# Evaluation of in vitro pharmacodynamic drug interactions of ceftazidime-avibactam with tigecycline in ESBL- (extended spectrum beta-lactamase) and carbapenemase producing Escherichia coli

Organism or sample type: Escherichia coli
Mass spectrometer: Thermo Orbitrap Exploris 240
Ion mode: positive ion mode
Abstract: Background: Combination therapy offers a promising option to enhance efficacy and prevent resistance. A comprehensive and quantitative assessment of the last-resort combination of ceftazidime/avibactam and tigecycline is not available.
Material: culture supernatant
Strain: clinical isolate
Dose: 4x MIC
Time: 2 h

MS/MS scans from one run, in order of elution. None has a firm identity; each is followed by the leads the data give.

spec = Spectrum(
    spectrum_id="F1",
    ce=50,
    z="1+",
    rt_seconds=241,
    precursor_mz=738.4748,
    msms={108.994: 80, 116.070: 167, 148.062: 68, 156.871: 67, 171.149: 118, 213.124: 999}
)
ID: Low-mass fragments fit 171.149 C9H19N2O+, 148.062 C6H6N5+, 116.070 C5H10NO2+.

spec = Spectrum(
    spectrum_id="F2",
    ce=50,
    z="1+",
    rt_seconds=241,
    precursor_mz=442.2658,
    msms={70.065: (999, "C4H8N+"), 72.081: (77, "C4H10N+"), 86.096: (133, "C5H12N+"), 127.087: (251, "C6H11N2O+"), 155.081: (158, "C7H11N2O2+"), 169.134: (184, "C9H17N2O+"), 175.108: 21, 197.128: (59, "C10H17N2O2+"), 215.139: 21, 226.156: 33, 254.150: 25, 272.161: (60, "C12H22N3O4+"), 329.184: 30}
)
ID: [M+H]+ of C20H35N5O6; a weak lead is CC(C)CC(N)C(=O)N1CCCC1C(=O)NCC(=O)NC(C(=O)NCC(=O)O)C(C)C or something close to it. Likely class: Polypeptides. (p = 0.51)

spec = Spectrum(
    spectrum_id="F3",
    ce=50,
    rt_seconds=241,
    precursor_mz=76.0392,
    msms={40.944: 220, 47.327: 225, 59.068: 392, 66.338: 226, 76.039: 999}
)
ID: Best ion formula, uncertain: C2H6NO2+. A better scan would help confirm this.

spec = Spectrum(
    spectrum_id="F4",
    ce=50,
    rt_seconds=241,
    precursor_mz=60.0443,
    msms={42.034: (37, "C2H4N+ (loss of H2O)"), 43.018: (442, "C2H3O+ (loss of NH3)"), 60.044: (999, "precursor")}
)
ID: Composition C2H6NO+; not identified further. (p = 1.00)

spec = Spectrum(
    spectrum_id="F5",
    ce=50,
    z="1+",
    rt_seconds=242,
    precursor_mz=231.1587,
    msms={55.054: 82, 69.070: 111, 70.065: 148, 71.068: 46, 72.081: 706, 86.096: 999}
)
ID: Low-mass fragments fit 86.096 C5H12N+, 72.081 C4H10N+, 70.065 C4H8N+, 69.070 C5H9+, 55.054 C4H7+. Often a marker: 86.096 (leucine or isoleucine immonium); isomers are possible. The spectrum may be mixed.

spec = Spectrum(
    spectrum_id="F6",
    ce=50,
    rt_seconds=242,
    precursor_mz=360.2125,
    msms={70.065: (999, "C4H8N+"), 86.096: 36, 98.060: (49, "C5H8NO+"), 116.070: 24, 120.081: (42, "C8H10N+"), 126.055: 21, 217.134: (41, "C13H17N2O+"), 263.139: (181, "C14H19N2O3+ (loss of C2H11NO3)")}
)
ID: C16H30N3O6+; most likely C16H29N3O6 as [M+H]+. No structure assigned. A better scan would help confirm this. (p = 0.87) The spectrum may be mixed.

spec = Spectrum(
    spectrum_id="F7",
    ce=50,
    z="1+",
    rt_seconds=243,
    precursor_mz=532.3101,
    msms={65.929: 28, 70.065: (50, "C4H8N+"), 72.081: (69, "C4H10N+"), 138.052: 51, 154.138: 31, 235.105: (62, "C10H16N2NaO3+"), 239.135: (45, "C7H19N4O5+"), 292.201: (69, "C16H26N3O2+"), 307.011: 29, 338.205: (90, "C15H29N3NaO4+"), 435.256: (297, "C20H36N4NaO5+ (loss of C5H7NO)"), 478.137: 34, 504.315: (39, "C24H43N5NaO5+ (loss of CO)"), 532.310: (999, "precursor")}
)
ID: [M+Na]+ of C25H43N5O6; a weak lead is CC(C)C(N)C(=O)NC(C(=O)NC(C(=O)N1CCCC1C(=O)N1CCCC1C(=O)O)C(C)C)C(C)C or something close to it. Likely class: Polypeptides. (p = 0.55).
Ranked candidates for C25H43N5O6 [M+Na]+: 0.55 CC(C)C(N)C(=O)NC(C(=O)NC(C(=O)N1CCCC1C(=O)N1CCCC1C(=O)O)C(C)C)C(C)C; 0.04 CCC(C)C(NC(=O)C(C)N)C(=O)NC(CC(C)C)C(=O)N1CCCC1C(=O)N1CCCC1C(=O)O; 0.41 other

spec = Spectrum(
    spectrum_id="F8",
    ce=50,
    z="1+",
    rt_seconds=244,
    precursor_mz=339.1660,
    msms={56.049: (321, "C3H6N+"), 69.070: (310, "C5H9+"), 70.065: (245, "C4H8N+"), 83.060: (98, "C4H7N2+"), 86.097: (93, "C5H12N+"), 95.060: (999, "C5H7N2+"), 110.071: (958, "C5H8N3+"), 112.112: (671, "C7H14N+"), 130.065: (92, "C9H8N+"), 135.068: (183, "C8H9NO+•"), 136.087: (200, "C7H10N3+"), 138.103: (889, "C7H12N3+"), 156.077: (306, "C6H10N3O2+"), 156.138: (71, "C9H18NO+"), 158.060: (111, "C10H8NO+"), 160.077: 67, 161.084: 78, 182.092: (205, "C8H12N3O2+"), 206.082: (73, "C11H12NO3+"), 234.125: 148, 249.171: (190, "C13H21N4O+ (loss of C2H2O4)"), 293.131: 86}
)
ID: Best ion formula, uncertain: C15H23N4O5+. Likely class: Carboxylic acids and derivatives. (p = 0.73)

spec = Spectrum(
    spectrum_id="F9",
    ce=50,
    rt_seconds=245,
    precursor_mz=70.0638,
    msms={41.039: (6, "C3H5+ (loss of CH3N)"), 43.054: (11, "C3H7+ (loss of HCN)"), 68.049: 7, 70.065: (999, "precursor")}
)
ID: Best ion formula, uncertain: C4H8N+. (p = 0.88)

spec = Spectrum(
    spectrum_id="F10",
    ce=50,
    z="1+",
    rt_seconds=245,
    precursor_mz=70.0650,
    msms={41.039: (9, "C3H5+ (loss of CH3N)"), 43.054: (13, "C3H7+ (loss of HCN)"), 68.049: 9, 70.065: (999, "precursor")}
)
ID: Composition C4H8N+; not identified further. May be an in-source fragment. (p = 0.99)

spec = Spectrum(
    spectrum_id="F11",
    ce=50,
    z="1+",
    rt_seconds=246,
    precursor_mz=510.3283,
    msms={55.054: 27, 70.065: (999, "C4H8N+"), 72.081: (515, "C4H10N+"), 116.071: (186, "C5H10NO2+"), 169.133: 23, 171.149: (130, "C9H19N2O+"), 197.128: 31, 199.144: (112, "C10H19N2O2+"), 213.123: (619, "C10H17N2O3+")}
)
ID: [M+H]+ of C25H43N5O6; a weak lead is CC(C)C(N)C(=O)NC(C(=O)NC(C(=O)N1CCCC1C(=O)N1CCCC1C(=O)O)C(C)C)C(C)C or something close to it. Likely class: Polypeptides. (p = 0.53).
Ranked candidates for C25H43N5O6 [M+H]+: 0.47 CC(C)C(N)C(=O)NC(C(=O)NC(C(=O)N1CCCC1C(=O)N1CCCC1C(=O)O)C(C)C)C(C)C; 0.53 other

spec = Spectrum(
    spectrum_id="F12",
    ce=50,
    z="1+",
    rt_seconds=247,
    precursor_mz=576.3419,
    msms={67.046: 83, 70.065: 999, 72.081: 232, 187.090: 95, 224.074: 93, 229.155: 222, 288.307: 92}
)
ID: Low-mass fragments fit 72.081 C4H10N+, 70.065 C4H8N+. Often a marker: 70.065 (proline immonium); isomers are possible.

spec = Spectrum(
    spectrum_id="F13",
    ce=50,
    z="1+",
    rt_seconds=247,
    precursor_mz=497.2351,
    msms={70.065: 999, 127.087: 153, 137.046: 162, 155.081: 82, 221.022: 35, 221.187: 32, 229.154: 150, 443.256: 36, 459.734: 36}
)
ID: Low-mass fragments fit 155.081 C7H11N2O2+, 137.046 C5H5N4O+, 127.087 C6H11N2O+, 70.065 C4H8N+. Often a marker: 70.065 (proline immonium); isomers are possible. Tentative formulas, best first: C21H33N6O8+, score 0.31.

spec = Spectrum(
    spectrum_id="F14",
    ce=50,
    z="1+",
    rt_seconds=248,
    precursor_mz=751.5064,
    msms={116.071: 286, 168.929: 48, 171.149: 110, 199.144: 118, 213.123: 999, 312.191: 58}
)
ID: Low-mass fragments fit 171.149 C9H19N2O+, 116.071 C5H10NO2+.

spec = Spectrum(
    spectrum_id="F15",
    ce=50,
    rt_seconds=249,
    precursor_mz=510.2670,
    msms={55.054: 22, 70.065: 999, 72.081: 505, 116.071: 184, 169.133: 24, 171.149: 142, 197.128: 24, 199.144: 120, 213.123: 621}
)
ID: Low-mass fragments fit 171.149 C9H19N2O+, 116.071 C5H10NO2+, 72.081 C4H10N+, 70.065 C4H8N+. Often a marker: 70.065 (proline immonium); isomers are possible. Tentative formulas, best first: C22H36N7O7+, score 0.21. The spectrum may be mixed.
